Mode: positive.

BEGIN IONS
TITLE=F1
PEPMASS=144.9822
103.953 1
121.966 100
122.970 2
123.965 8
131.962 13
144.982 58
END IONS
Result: Likely inorganic or metal-containing ion. (p = 0.80). Retention 10.7 min.

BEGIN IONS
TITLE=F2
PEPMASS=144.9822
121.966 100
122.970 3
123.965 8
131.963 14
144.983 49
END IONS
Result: Likely inorganic or metal-containing ion. (p = 0.80). Retention 11.1 min.

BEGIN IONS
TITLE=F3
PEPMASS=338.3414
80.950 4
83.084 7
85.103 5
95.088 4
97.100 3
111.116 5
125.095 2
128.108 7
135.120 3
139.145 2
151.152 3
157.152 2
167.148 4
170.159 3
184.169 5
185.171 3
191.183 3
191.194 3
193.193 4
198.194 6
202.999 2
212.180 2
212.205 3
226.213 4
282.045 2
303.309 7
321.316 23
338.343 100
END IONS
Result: Likely the lipid FA 22:1 amide (C22H43NO, [M+H]+). Retention 11.4 min.

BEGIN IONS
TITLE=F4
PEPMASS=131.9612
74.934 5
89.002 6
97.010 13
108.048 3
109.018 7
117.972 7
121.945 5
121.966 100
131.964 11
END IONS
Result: Likely inorganic or metal-containing ion. (p = 0.80). Retention 11.7 min.

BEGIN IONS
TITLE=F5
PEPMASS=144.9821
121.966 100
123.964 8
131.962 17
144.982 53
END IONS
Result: Likely inorganic or metal-containing ion. (p = 0.80). Retention 11.9 min.

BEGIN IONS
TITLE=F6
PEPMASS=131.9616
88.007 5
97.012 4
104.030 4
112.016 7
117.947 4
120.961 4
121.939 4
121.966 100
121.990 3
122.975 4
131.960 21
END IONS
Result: Likely inorganic or metal-containing ion. (p = 0.80). Retention 12.2 min.

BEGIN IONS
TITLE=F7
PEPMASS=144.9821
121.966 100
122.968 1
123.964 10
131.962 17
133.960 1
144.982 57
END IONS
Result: Likely inorganic or metal-containing ion. (p = 0.80). Retention 12.5 min.

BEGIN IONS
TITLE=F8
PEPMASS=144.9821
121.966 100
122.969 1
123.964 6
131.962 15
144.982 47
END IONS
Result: Likely inorganic or metal-containing ion. (p = 0.80). Retention 12.9 min.

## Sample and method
Organism: Citrus medica
MS platform: maXis 4G
Strain: Citron
Material: leaf
Extract: ethanol
Project: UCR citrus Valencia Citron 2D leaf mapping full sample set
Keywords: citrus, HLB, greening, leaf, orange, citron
